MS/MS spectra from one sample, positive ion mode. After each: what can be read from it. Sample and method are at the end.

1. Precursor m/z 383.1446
> mz:72.0815 ab:84.4 "C4H10N+"
> mz:85.0290 ab:34.5 "C4H5O2+"
> mz:130.0651 ab:53.1 "C9H8N+"
> mz:147.0439 ab:100.0 "C9H7O2+"
> mz:157.0760 ab:50.5 "C10H9N2+"
> mz:158.0600 ab:42.9 "C10H8NO+"
> mz:175.0866 ab:50.7 "C10H11N2O+"
> mz:203.0813 ab:94.7 "C11H11N2O2+"
> mz:218.1173 ab:31.5 "C13H16NO2+"
> mz:221.0918 ab:50.2 "C11H13N2O3+"
> mz:235.1439 ab:60.1 "C13H19N2O2+"
> mz:263.1024 ab:45.9 "C13H15N2O4+"
> mz:365.1333 ab:30.5 "C17H21N2O7+ loss of H2O"
> mz:383.1427 ab:36.5 "C17H23N2O8+ (precursor)"
ID: Likely formula C17H22N2O8 ([M+H]+, ion C17H23N2O8+). Energy setting: 27.5.

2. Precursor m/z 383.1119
> mz:69.0342 ab:95.3 "C4H5O+"
> mz:107.0494 ab:15.9 "C7H7O+"
> mz:111.0442 ab:13.7 "C6H7O2+"
> mz:135.0440 ab:43.2 "C8H7O2+"
> mz:147.0439 ab:24.8 "C9H7O2+"
> mz:153.0181 ab:16.1 "C7H5O4+"
> mz:165.0181 ab:33.1 "C8H5O4+"
> mz:183.0287 ab:30.7 "C8H7O5+"
> mz:203.0337 ab:17.4 "C11H7O4+"
> mz:217.0494 ab:18.2 "C12H9O4+"
> mz:245.0443 ab:67.1 "C13H9O5+"
> mz:263.0547 ab:100.0 "C13H11O6+"
> mz:285.0754 ab:21.9 "C16H13O5+ loss of C5H6O2"
> mz:365.1015 ab:27.3 "C21H17O6+ loss of H2O"
ID: Likely formula C21H18O7 ([M+H]+, ion C21H19O7+). Energy setting: 27.5.

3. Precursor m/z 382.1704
> mz:72.0451 ab:7.5 "C3H6NO+"
> mz:72.0815 ab:7.1 "C4H10N+"
> mz:85.0289 ab:4.4 "C4H5O2+"
> mz:85.0654 ab:5.1 "C5H9O+"
> mz:90.0555 ab:54.0 "C3H8NO2+"
> mz:98.0241 ab:6.0 "C4H4NO2+"
> mz:110.0239 ab:5.0 "C5H4NO2+"
> mz:116.0346 ab:8.4 "C4H6NO3+"
> mz:124.0759 ab:8.4 "C7H10NO+"
> mz:142.0861 ab:4.1 "C7H12NO2+"
> mz:147.0442 ab:4.4 "C9H7O2+"
> mz:184.0971 ab:9.1 "C9H14NO3+"
> mz:202.1072 ab:17.4 "C9H16NO4+"
> mz:220.1179 ab:100.0 "C9H18NO5+"
ID: [M+H]+ of C15H27NO10; a weak lead is CC(C)(COC1OC(CO)C(O)C(O)C1O)C(O)C(=O)NCCC(=O)O or something close to it. Likely class: Fatty Acyls. Energy setting: 27.5.
Possible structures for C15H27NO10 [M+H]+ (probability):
- CC(C)(COC1OC(CO)C(O)C(O)C1O)C(O)C(=O)NCCC(=O)O 23%
- something else 77%

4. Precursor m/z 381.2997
> mz:67.0549 ab:21.6 "C5H7+"
> mz:69.0706 ab:33.0 "C5H9+"
> mz:79.0548 ab:13.7 "C6H7+"
> mz:81.0705 ab:24.6 "C6H9+"
> mz:93.0703 ab:20.3 "C7H9+"
> mz:95.0860 ab:24.3 "C7H11+"
> mz:97.0652 ab:12.3 "C6H9O+"
> mz:107.0858 ab:19.1 "C8H11+"
> mz:109.1014 ab:17.0 "C8H13+"
> mz:135.1167 ab:25.6 "C10H15+"
> mz:181.1584 ab:14.6 "C12H21O+"
> mz:217.1432 ab:13.4 "C11H21O4+"
> mz:289.2527 ab:11.6 "C20H33O+ loss of C3H8O3"
> mz:381.2994 ab:100.0 "C23H41O4+ (precursor)"
ID: Best ion formula, uncertain: C23H41O4+. Energy setting: 27.5.

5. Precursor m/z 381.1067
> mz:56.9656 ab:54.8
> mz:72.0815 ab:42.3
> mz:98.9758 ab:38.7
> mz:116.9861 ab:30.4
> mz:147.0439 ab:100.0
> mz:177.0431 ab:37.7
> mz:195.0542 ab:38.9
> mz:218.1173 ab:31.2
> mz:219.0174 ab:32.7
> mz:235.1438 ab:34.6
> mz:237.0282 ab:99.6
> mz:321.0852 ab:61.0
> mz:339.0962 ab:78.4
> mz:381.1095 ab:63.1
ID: Precursor loses C2H2O to 339.0962, C2H4O2 to 321.0852. Energy setting: 27.5.

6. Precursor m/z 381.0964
> mz:105.0702 ab:4.6 "C8H9+"
> mz:133.0648 ab:2.8 "C9H9O+"
> mz:161.0596 ab:18.8 "C10H9O2+"
> mz:173.0596 ab:2.7 "C11H9O2+"
> mz:229.0493 ab:60.9 "C13H9O4+"
> mz:230.0528 ab:1.9
> mz:247.0598 ab:32.2 "C13H11O5+"
> mz:265.0693 ab:3.1
> mz:304.0716 ab:2.2
> mz:332.0677 ab:4.5
> mz:345.0750 ab:1.9
> mz:363.0856 ab:16.0 "C21H15O6+ loss of H2O"
> mz:381.0961 ab:100.0 "C21H17O7+ (precursor)"
ID: Likely formula C21H16O7 ([M+H]+, ion C21H17O7+). Energy setting: 27.5.

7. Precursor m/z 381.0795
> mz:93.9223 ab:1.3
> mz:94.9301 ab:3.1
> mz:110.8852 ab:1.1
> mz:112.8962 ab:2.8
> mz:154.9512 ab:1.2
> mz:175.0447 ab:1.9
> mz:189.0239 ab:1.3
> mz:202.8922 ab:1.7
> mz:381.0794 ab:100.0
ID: Likely inorganic or metal-containing ion. Energy setting: 27.5.

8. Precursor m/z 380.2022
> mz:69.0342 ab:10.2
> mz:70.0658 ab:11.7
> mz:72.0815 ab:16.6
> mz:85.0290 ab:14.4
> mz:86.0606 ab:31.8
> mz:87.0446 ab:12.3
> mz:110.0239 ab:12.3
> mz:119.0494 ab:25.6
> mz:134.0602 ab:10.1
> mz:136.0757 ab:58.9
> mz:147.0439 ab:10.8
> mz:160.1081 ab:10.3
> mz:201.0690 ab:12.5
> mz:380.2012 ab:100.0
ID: Formula candidates: C15H30N3O8+ (80% of fragment height). Fragments with one fitting formula: 160.1081 C6H14N3O2+, 136.0757 C8H10NO+, 110.0239 C5H4NO2+, 87.0446 C4H7O2+, 86.0606 C4H8NO+, 85.0290 C4H5O2+. Often a marker: 136.0757 (tyrosine immonium); isomers are possible. Energy setting: 27.5.

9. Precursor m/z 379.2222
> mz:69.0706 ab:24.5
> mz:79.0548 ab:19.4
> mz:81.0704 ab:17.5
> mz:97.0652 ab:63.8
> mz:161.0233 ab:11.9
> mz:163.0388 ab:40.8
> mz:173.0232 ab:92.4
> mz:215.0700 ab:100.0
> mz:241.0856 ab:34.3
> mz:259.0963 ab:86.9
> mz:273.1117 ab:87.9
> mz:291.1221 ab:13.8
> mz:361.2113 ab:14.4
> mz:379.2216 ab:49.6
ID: Likely formula C20H30N2O5 ([M+H]+, ion C20H31N2O5+). Energy setting: 27.5.

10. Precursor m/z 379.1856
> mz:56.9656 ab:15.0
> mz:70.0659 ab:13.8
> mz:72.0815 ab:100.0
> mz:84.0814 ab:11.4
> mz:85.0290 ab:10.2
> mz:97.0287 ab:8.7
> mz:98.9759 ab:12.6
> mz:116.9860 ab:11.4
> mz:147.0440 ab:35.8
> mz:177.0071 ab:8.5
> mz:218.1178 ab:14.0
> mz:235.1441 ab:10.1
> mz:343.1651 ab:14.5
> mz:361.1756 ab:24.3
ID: Precursor loses H2O to 361.1756, 2 H2O to 343.1651. Fragments with one fitting formula: 97.0287 C5H5O2+, 85.0290 C4H5O2+, 84.0814 C5H10N+. Energy setting: 27.5.

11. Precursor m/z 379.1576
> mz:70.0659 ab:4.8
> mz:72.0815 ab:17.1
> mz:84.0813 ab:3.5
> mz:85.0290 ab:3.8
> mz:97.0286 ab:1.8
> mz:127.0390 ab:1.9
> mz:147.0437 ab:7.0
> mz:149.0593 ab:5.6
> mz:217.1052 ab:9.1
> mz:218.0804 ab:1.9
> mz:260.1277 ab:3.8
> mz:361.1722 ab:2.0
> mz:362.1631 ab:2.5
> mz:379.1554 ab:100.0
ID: Precursor loses C6H10O5 to 217.1052. Fragments with one fitting formula: 127.0390 C6H7O3+, 97.0286 C5H5O2+, 85.0290 C4H5O2+, 84.0813 C5H10N+. Often a marker: 84.0813 (lysine or pipecolate immonium); isomers are possible. Energy setting: 27.5.

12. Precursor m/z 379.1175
> mz:207.0288 ab:2.5 "C10H7O5+"
> mz:281.0803 ab:2.9 "C17H13O4+ loss of C5H6O2"
> mz:294.0519 ab:2.0 "C17H10O5+•"
> mz:307.0600 ab:3.9 "C18H11O5+ loss of C4H8O"
> mz:308.0680 ab:2.9 "C18H12O5+•"
> mz:309.0747 ab:3.6
> mz:321.0756 ab:16.1 "C19H13O5+ loss of C3H6O"
> mz:323.0551 ab:4.1 "C18H11O6+ loss of C4H8"
> mz:325.0703 ab:11.1 "C18H13O6+ loss of C4H6"
> mz:335.0911 ab:9.1 "C20H15O5+ loss of C2H4O"
> mz:336.0980 ab:3.3
> mz:337.0703 ab:3.9 "C19H13O6+ loss of C3H6"
> mz:361.1070 ab:4.3 "C22H17O5+ loss of H2O"
> mz:379.1173 ab:100.0 "C22H19O6+ (precursor)"
ID: Likely formula C22H18O6 ([M+H]+, ion C22H19O6+). Energy setting: 27.5.

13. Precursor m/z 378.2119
> mz:69.0343 ab:4.2 "C4H5O+"
> mz:70.0659 ab:8.6 "C4H8N+"
> mz:72.0815 ab:5.9 "C4H10N+"
> mz:84.0815 ab:4.3 "C5H10N+"
> mz:85.0290 ab:13.6 "C4H5O2+"
> mz:98.0968 ab:100.0 "C6H12N+"
> mz:137.0599 ab:5.6 "C8H9O2+"
> mz:142.0865 ab:5.4 "C7H12NO2+"
> mz:144.1019 ab:35.7 "C7H14NO2+"
> mz:180.1020 ab:9.0 "C10H14NO2+"
> mz:198.1126 ab:7.0 "C10H16NO3+"
> mz:270.1322 ab:5.4
> mz:288.1439 ab:9.2 "C13H22NO6+ loss of C4H10O2"
> mz:378.2120 ab:73.1 "C17H32NO8+ (precursor)"
ID: Best ion formula, uncertain: C17H32NO8+. Energy setting: 27.5.

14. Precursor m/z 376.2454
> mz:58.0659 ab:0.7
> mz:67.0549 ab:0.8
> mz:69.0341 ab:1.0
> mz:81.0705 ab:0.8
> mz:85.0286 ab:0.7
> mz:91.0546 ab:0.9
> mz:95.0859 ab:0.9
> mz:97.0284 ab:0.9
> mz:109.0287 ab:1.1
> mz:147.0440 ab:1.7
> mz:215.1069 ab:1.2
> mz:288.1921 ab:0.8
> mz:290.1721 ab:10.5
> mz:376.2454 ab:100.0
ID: Fragments with one fitting formula: 109.0287 C6H5O2+, 97.0284 C5H5O2+, 95.0859 C7H11+, 91.0546 C7H7+, 85.0286 C4H5O2+, 81.0705 C6H9+, 69.0341 C4H5O+, 67.0549 C5H7+. Energy setting: 27.5.

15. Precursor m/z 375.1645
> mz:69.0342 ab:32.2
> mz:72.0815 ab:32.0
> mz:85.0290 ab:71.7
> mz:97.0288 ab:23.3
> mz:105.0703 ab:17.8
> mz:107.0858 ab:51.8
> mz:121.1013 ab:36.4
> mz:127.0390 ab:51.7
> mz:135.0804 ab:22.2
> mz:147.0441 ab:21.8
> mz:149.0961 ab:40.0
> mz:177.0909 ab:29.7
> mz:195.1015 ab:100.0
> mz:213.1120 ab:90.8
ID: Precursor loses C6H10O5 to 213.1120, C6H12O6 to 195.1015. Fragments with one fitting formula: 149.0961 C10H13O+, 135.0804 C9H11O+, 127.0390 C6H7O3+, 121.1013 C9H13+, 107.0858 C8H11+, 105.0703 C8H9+, 97.0288 C5H5O2+, 85.0290 C4H5O2+. Energy setting: 27.5.

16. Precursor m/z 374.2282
> mz:69.0342 ab:12.7 "C4H5O+"
> mz:84.0450 ab:29.2 "C4H6NO+"
> mz:85.0290 ab:33.6 "C4H5O2+"
> mz:86.0970 ab:100.0 "C5H12N+"
> mz:91.0547 ab:63.8 "C7H7+"
> mz:97.0288 ab:13.2 "C5H5O2+"
> mz:102.0553 ab:14.9 "C4H8NO2+"
> mz:105.0185 ab:18.8 "C3H5O4+"
> mz:127.0390 ab:24.0 "C6H7O3+"
> mz:132.1019 ab:42.4 "C6H14NO2+"
> mz:151.0389 ab:13.9 "C8H7O3+"
> mz:197.1284 ab:20.6 "C10H17N2O2+"
> mz:215.1388 ab:28.8 "C10H19N2O3+"
> mz:243.1337 ab:14.0 "C11H19N2O4+"
ID: [M+H]+ of C17H31N3O6; a weak lead is Glu-Ile-Leu, CCC(C)C(NC(=O)C(N)CCC(=O)O)C(=O)NC(CC(C)C)C(=O)O or something close to it. Energy setting: 27.5.

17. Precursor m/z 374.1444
> mz:69.0342 ab:13.6 "C4H5O+"
> mz:81.0341 ab:9.8 "C5H5O+"
> mz:85.0290 ab:44.8 "C4H5O2+"
> mz:87.0083 ab:17.7 "C3H3O3+"
> mz:91.0548 ab:100.0 "C7H7+"
> mz:97.0288 ab:15.4 "C5H5O2+"
> mz:99.0445 ab:6.9 "C5H7O2+"
> mz:105.0186 ab:35.7 "C3H5O4+"
> mz:109.0287 ab:14.7 "C6H5O2+"
> mz:127.0391 ab:39.0 "C6H7O3+"
> mz:145.0496 ab:18.6 "C6H9O4+"
> mz:159.0289 ab:9.1 "C6H7O5+"
> mz:231.0499 ab:10.5 "C9H11O7+"
> mz:249.0604 ab:3.7
ID: [M+NH4]+ of C16H20O9; a weak lead is O=C(O)CC(=O)OCC1OC(OCc2ccccc2)C(O)C(O)C1O or something close to it. Likely class: Organooxygen compounds. Energy setting: 27.5.
Possible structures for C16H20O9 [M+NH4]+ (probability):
- O=C(O)CC(=O)OCC1OC(OCc2ccccc2)C(O)C(O)C1O 56%
- something else 44%

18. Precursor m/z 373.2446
> mz:72.0815 ab:16.2 "C4H10N+"
> mz:83.0610 ab:37.2 "C4H7N2+"
> mz:84.0450 ab:42.4 "C4H6NO+"
> mz:86.0970 ab:100.0 "C5H12N+"
> mz:132.1020 ab:49.1 "C6H14NO2+"
> mz:145.0284 ab:14.3 "C9H5O2+"
> mz:147.0440 ab:18.0 "C9H7O2+"
> mz:177.0547 ab:20.5 "C10H9O3+"
> mz:196.1445 ab:33.9 "C10H18N3O+"
> mz:197.1285 ab:26.7 "C10H17N2O2+"
> mz:214.1550 ab:14.1 "C10H20N3O2+"
> mz:224.1392 ab:13.5 "C11H18N3O2+"
> mz:242.1497 ab:13.3 "C11H20N3O3+"
> mz:355.2340 ab:28.3 "C17H31N4O4+ loss of H2O"
ID: [M+H]+ of C17H32N4O5; a weak lead is Gln-Leu-Ile, CCC(C)C(NC(=O)C(CC(C)C)NC(=O)C(N)CCC(N)=O)C(=O)O or something close to it. Energy setting: 27.5.
Possible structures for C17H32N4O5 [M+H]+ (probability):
- Gln-Ile-Leu, CCC(C)C(NC(=O)C(N)CCC(N)=O)C(=O)NC(CC(C)C)C(=O)O 8%
- Gln-Leu-Ile, CCC(C)C(NC(=O)C(CC(C)C)NC(=O)C(N)CCC(N)=O)C(=O)O 5%
- Gln-Leu-Leu, CC(C)CC(NC(=O)C(CC(C)C)NC(=O)C(N)CCC(N)=O)C(=O)O 5%
- something else 82%

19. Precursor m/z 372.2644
> mz:70.0660 ab:7.5 "C4H8N+"
> mz:72.0815 ab:12.0 "C4H10N+"
> mz:84.0814 ab:17.4 "C5H10N+"
> mz:85.0291 ab:8.2 "C4H5O2+"
> mz:91.0581 ab:15.7
> mz:96.0811 ab:6.4 "C6H10N+"
> mz:110.0967 ab:35.0 "C7H12N+"
> mz:138.0550 ab:17.2 "C7H8NO2+"
> mz:147.0440 ab:10.0 "C9H7O2+"
> mz:245.2010 ab:11.9 "C16H25N2+"
> mz:326.2588 ab:53.9 "C21H32N3+ loss of CH2O2"
> mz:328.2745 ab:82.1 "C21H34N3+ loss of CO2"
> mz:329.2767 ab:6.4
> mz:372.2641 ab:100.0 "C22H34N3O2+ (precursor)"
ID: Likely formula C22H33N3O2 ([M+H]+, ion C22H34N3O2+). Energy setting: 27.5.

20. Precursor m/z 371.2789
> mz:67.0550 ab:42.9 "C5H7+"
> mz:69.0707 ab:37.5 "C5H9+"
> mz:79.0548 ab:32.2 "C6H7+"
> mz:81.0705 ab:100.0 "C6H9+"
> mz:93.0704 ab:42.2 "C7H9+"
> mz:95.0860 ab:83.1 "C7H11+"
> mz:105.0703 ab:30.8 "C8H9+"
> mz:107.0859 ab:42.5 "C8H11+"
> mz:109.1015 ab:50.4 "C8H13+"
> mz:121.1014 ab:32.4 "C9H13+"
> mz:135.1168 ab:27.4 "C10H15+"
> mz:137.0596 ab:36.5 "C8H9O2+"
> mz:167.0703 ab:74.9 "C9H11O3+"
> mz:335.2576 ab:39.1 "C21H35O3+ loss of 2 H2O"
ID: Ion formula C21H39O5+; adduct and structure open. Energy setting: 27.5.

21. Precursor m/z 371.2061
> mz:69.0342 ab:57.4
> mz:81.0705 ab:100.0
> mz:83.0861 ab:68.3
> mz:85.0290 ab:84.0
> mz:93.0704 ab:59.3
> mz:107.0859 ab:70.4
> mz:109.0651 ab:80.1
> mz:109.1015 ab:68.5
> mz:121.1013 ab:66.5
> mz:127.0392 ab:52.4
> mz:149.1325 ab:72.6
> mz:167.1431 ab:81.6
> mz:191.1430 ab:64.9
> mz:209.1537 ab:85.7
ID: Precursor loses C6H10O5 to 209.1537, C6H12O6 to 191.1430. Fragments with one fitting formula: 167.1431 C11H19O+, 149.1325 C11H17+, 127.0392 C6H7O3+, 121.1013 C9H13+, 109.1015 C8H13+, 109.0651 C7H9O+, 107.0859 C8H11+, 93.0704 C7H9+, 85.0290 C4H5O2+, 83.0861 C6H11+, 81.0705 C6H9+. Energy setting: 27.5.

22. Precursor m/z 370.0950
> mz:185.0587 ab:2.0
> mz:217.0482 ab:4.0
> mz:284.0579 ab:7.1 "C15H11ClN3O+ loss of C4H6O2"
> mz:312.0531 ab:53.0 "C16H11ClN3O2+ loss of C3H6O"
> mz:313.0563 ab:2.5
> mz:370.0952 ab:100.0 "C19H17ClN3O3+ (precursor)"
ID: Best ion formula, uncertain: C19H17ClN3O3+. Energy setting: 27.5.

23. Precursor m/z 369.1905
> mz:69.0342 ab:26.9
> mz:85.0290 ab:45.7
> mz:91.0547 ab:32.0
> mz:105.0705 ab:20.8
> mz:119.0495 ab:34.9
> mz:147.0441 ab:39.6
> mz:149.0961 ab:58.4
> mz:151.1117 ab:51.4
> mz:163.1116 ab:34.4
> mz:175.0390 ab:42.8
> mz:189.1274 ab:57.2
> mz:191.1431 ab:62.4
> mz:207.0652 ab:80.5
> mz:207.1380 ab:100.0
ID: Precursor loses C6H10O5 to 207.1380, C6H12O6 to 189.1274. Fragments with one fitting formula: 163.1116 C11H15O+, 151.1117 C10H15O+, 149.0961 C10H13O+, 105.0705 C8H9+, 91.0547 C7H7+, 85.0290 C4H5O2+. Often a marker: 91.0547 (benzyl or tropylium); isomers are possible. Energy setting: 27.5.

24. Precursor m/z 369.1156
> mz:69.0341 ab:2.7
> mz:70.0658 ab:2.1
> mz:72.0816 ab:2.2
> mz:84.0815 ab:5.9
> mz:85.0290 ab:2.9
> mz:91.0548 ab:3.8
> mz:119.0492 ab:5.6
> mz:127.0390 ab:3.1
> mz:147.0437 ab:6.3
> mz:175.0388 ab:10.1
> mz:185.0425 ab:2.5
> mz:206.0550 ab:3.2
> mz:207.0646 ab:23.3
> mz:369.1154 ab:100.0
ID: Fragments with one fitting formula: 127.0390 C6H7O3+, 91.0548 C7H7+, 85.0290 C4H5O2+, 69.0341 C4H5O+. Often a marker: 91.0548 (benzyl or tropylium); isomers are possible. Energy setting: 27.5.

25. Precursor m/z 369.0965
> mz:70.0407 ab:100.0
> mz:71.0378 ab:4.9
> mz:71.0440 ab:8.6
> mz:91.0547 ab:6.8 "C7H7+"
> mz:119.0494 ab:10.5 "C8H7O+"
> mz:123.0441 ab:5.0 "C7H7O2+"
> mz:147.0439 ab:10.1 "C9H7O2+"
> mz:175.0390 ab:17.2 "C10H7O3+"
> mz:207.0651 ab:34.1 "C11H11O4+"
> mz:299.0549 ab:62.6 "C16H11O6+ loss of C4H6O"
> mz:313.0699 ab:5.2 "C17H13O6+ loss of C3H4O"
> mz:323.0909 ab:6.5 "C19H15O5+ loss of CH2O2"
> mz:351.0849 ab:26.2
> mz:369.0957 ab:92.1 "C20H17O7+ (precursor)"
ID: Likely formula C20H16O7 ([M+H]+, ion C20H17O7+). Energy setting: 27.5.

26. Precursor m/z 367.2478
> mz:55.0551 ab:62.3 "C4H7+"
> mz:67.0550 ab:65.1 "C5H7+"
> mz:79.0549 ab:100.0 "C6H7+"
> mz:81.0705 ab:51.2 "C6H9+"
> mz:91.0548 ab:48.3 "C7H7+"
> mz:93.0704 ab:57.6 "C7H9+"
> mz:105.0702 ab:47.8 "C8H9+"
> mz:107.0495 ab:38.6 "C7H7O+"
> mz:107.0859 ab:77.8 "C8H11+"
> mz:119.0859 ab:36.4 "C9H11+"
> mz:149.0961 ab:89.7 "C10H13O+"
> mz:275.2005 ab:95.2 "C18H27O2+ loss of C3H8O3"
> mz:311.0548 ab:37.1
> mz:349.2372 ab:92.0 "C21H33O4+ loss of H2O"
ID: A weak lead: MG 18:4;O, C21H34O5, [M+H]+. Energy setting: 27.5.

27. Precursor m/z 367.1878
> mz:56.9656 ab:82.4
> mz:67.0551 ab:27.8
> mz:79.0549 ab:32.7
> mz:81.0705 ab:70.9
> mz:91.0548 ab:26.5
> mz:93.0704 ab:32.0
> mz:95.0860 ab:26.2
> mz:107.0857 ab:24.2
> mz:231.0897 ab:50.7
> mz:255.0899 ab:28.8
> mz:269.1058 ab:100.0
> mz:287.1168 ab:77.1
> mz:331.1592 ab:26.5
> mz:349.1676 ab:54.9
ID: Likely metal adduct ion. Energy setting: 27.5.

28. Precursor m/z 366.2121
> mz:55.0551 ab:8.8 "C4H7+"
> mz:58.0660 ab:3.1 "C3H8N+"
> mz:59.0499 ab:3.3 "C3H7O+"
> mz:69.0343 ab:5.8 "C4H5O+"
> mz:83.0498 ab:5.6 "C5H7O+"
> mz:84.0814 ab:51.5 "C5H10N+"
> mz:85.0290 ab:16.5 "C4H5O2+"
> mz:97.0290 ab:3.6 "C5H5O2+"
> mz:101.0601 ab:24.6 "C5H9O2+"
> mz:128.1071 ab:29.6 "C7H14NO+"
> mz:146.1175 ab:20.6 "C7H16NO2+"
> mz:272.1492 ab:3.5 "C13H22NO5+ loss of C3H10O3"
> mz:290.1597 ab:22.5 "C13H24NO6+ loss of C3H8O2"
> mz:366.2131 ab:100.0 "C16H32NO8+ (precursor)"
ID: Best ion formula, uncertain: C16H32NO8+. Energy setting: 27.5.

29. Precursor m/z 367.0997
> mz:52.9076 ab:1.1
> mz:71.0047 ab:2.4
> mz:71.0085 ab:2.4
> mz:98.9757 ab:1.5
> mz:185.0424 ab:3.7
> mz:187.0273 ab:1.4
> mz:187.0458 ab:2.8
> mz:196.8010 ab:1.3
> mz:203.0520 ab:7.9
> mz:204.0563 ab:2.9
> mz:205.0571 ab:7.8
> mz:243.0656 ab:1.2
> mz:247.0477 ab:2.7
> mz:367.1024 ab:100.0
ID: Best ion formula, uncertain: C15H20NaO9+. Energy setting: 27.5.

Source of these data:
Study organism: Ormosia hosiei
Instrument: Q Exactive
Dataset: Reference metabolome of Ormosia hosiei, several tissues, redundant spectra removed
